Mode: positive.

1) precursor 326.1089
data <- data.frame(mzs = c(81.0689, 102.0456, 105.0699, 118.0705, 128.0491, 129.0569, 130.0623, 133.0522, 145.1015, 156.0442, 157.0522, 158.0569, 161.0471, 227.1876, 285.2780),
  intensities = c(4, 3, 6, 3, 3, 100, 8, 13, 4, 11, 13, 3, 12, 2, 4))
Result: Low-mass fragments fit 105.0699 C8H9+. Tentative formulas, best first: C15H20NO5S+, score 0.28. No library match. Observed at 360 s.

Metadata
Instrument: Xevo G2 Q-Tof
Study design: Saprobic Stachybotrys fungi isolated from semi-arid regions of Brazil were cultured with different additives, likely to induce spirolactam/spirolactone metabolites. Each treatment has a matching blank (medium) sample.
Sample metadata: run type: medium control
Dataset: Stachybotrys at
Repository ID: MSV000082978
